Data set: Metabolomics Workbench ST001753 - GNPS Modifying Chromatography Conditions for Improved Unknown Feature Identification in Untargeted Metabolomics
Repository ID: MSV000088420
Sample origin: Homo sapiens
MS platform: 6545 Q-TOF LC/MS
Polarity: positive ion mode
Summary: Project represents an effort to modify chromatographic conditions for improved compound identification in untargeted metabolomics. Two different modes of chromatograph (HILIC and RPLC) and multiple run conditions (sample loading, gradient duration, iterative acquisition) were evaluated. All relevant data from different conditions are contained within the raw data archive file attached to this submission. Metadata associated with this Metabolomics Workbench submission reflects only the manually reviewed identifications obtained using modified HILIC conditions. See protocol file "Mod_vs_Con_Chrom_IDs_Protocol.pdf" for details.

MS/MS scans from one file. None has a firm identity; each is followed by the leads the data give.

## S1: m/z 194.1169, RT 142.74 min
strong, above 40% of base peak:
135.0433 [C8H7O2+ (C3H9N lost)]
medium, 10-40%:
58.0658 [C3H8N+],107.0490 [C7H7O+ (C4H9NO lost)]
weak, below 10%:
59.0721,60.0811 [C3H10N+],136.0358,194.1171 [C11H16NO2+ (precursor)]
Interpretation: [M]+ of C11H16NO2; best candidate, uncertain: (4-carboxyphenyl)methyl-trimethylazanium, C[N+](C)(C)Cc1ccc(C(=O)O)cc1.
Ranked candidates for C11H16NO2 [M]+: (4-carboxyphenyl)methyl-trimethylazanium, C[N+](C)(C)Cc1ccc(C(=O)O)cc1, p=57%; (3-carboxyphenyl)methyl-trimethylazanium, C[N+](C)(C)Cc1cccc(C(=O)O)c1, p=6%; none of these, p=37%

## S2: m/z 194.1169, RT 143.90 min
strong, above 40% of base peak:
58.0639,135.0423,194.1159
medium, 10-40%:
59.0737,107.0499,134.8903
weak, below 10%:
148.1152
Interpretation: Ion formula probably C11H16NO2+. This spectrum alone may not be enough to confirm it.

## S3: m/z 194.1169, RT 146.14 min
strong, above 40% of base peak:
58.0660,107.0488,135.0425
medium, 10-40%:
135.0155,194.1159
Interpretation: Likely formula C11H15NO2 ([M+H]+, ion C11H16NO2+).

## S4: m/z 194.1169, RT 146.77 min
strong, above 40% of base peak:
135.0439 [C8H7O2+ (C3H9N lost)]
medium, 10-40%:
58.0656 [C3H8N+],194.1154 [C11H16NO2+ (precursor)]
weak, below 10%:
107.0482 [C7H7O+ (C4H9NO lost)],159.1136
Interpretation: [M]+ of C11H16NO2; best candidate, uncertain: (4-carboxyphenyl)methyl-trimethylazanium, C[N+](C)(C)Cc1ccc(C(=O)O)cc1.
Ranked candidates for C11H16NO2 [M]+: (4-carboxyphenyl)methyl-trimethylazanium, C[N+](C)(C)Cc1ccc(C(=O)O)cc1, p=58%; (3-carboxyphenyl)methyl-trimethylazanium, C[N+](C)(C)Cc1cccc(C(=O)O)c1, p=6%; none of these, p=36%

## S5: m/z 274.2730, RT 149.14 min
strong, above 40% of base peak:
274.2758 [C16H36NO2+ (precursor)]
medium, 10-40%:
57.0689 [C4H9+],70.0663,106.0863 [C4H12NO2+]
weak, below 10%:
70.0981,130.1111,230.2457,257.1512
Interpretation: Tentatively Lauryldiethanolamine, CCCCCCCCCCCCN(CCO)CCO or a related isomer (C16H35NO2, [M+H]+).
Ranked candidates: Lauryldiethanolamine, CCCCCCCCCCCCN(CCO)CCO as [M+H]+, p=53%; Palmitic acid, CCCCCCCCCCCCCCCC(=O)O as [M+NH4]+, p=9%; Methyl pentadecanoate, CCCCCCCCCCCCCCC(=O)OC as [M+NH4]+, p=5%; none of these, p=33%

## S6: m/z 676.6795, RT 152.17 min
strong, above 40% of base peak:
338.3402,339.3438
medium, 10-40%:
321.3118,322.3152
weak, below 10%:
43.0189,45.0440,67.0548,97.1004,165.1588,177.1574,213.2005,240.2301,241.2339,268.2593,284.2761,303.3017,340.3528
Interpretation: Ion formula probably C44H87N2O2+. What was isolated is the M+1 isotope of that ion.

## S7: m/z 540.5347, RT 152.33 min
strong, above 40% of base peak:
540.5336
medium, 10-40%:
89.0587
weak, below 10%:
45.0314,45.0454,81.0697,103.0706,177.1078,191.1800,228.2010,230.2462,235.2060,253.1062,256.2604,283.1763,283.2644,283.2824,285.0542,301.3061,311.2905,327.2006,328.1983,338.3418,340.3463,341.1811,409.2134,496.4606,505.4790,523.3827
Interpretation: Ion formula probably C34H70NO3+.

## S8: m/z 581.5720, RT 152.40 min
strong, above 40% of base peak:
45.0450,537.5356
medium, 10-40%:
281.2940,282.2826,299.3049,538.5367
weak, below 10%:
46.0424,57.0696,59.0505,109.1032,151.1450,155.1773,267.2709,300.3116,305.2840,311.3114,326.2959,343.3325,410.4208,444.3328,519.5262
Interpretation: Fragments with one fitting formula: 57.0696 C4H9+. Ranked ion formulas (unconfirmed): C40H73N2+, score 0.10.

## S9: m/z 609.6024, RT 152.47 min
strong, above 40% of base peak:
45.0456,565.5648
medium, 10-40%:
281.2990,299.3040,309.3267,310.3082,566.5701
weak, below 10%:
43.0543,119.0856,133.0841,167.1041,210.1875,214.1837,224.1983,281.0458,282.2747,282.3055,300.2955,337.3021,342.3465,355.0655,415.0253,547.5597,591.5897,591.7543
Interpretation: Fragments with one fitting formula: 119.0856 C9H11+, 43.0543 C3H7+.

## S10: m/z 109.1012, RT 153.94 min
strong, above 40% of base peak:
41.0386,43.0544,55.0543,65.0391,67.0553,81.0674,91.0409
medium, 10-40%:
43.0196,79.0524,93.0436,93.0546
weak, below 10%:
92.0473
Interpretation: Composition C8H13+; not identified further. Possibly formed in the source.

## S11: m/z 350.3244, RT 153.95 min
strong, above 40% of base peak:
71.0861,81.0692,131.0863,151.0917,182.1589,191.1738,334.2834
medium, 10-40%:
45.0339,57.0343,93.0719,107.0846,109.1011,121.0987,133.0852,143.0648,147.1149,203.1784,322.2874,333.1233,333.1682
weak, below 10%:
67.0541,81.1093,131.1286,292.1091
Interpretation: Ion formula probably C19H44NO4+. This spectrum alone may not be enough to confirm it. Some main peaks are unassigned, so the spectrum may be mixed.

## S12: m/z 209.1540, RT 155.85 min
strong, above 40% of base peak:
55.0538 [C4H7+],93.0691 [C7H9+],107.0845 [C8H11+],121.0643 [C8H9O+ (C5H12O lost)],191.0723
medium, 10-40%:
43.0178 [C2H3O+],67.0543 [C5H7+],79.0527,95.0856 [C7H11+],109.1007 [C8H13+],121.0982,128.0565,192.1449
weak, below 10%:
57.0317,81.0687,85.0651 [C5H9O+],91.0524,107.1251,111.0448,135.0764,164.1499,173.0904
Interpretation: Ion formula probably C13H21O2+.

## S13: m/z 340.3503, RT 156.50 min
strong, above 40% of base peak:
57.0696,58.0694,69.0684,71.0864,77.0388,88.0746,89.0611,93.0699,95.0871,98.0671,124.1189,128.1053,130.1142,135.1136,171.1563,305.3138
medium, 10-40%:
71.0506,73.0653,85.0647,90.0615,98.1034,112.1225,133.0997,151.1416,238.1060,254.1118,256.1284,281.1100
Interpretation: Neutral losses: H2O + NH3 to 305.3138. Fragments with one fitting formula: 93.0699 C7H9+, 88.0746 C4H10NO+, 77.0388 C6H5+, 73.0653 C4H9O+, 71.0864 C5H11+, 57.0696 C4H9+.

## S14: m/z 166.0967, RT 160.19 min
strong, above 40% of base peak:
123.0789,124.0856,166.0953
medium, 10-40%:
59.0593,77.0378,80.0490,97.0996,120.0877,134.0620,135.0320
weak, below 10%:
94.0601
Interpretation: Neutral losses: C2H2O to 124.0856. Fragments with one fitting formula: 80.0490 C5H6N+, 77.0378 C6H5+, 59.0593 C2H7N2+.

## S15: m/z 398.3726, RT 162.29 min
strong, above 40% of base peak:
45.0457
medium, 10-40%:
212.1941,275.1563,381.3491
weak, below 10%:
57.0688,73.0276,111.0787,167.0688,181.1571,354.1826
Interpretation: Ranked ion formulas (unconfirmed): C23H48N3O2+, score 0.76. If right, neutral C23H47N3O2, [M+H]+.

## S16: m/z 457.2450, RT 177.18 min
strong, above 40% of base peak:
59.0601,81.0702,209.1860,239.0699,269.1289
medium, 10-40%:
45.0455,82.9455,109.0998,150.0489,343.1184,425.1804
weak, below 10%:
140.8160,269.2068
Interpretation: Fragments with one fitting formula: 81.0702 C6H9+, 59.0601 C2H7N2+.
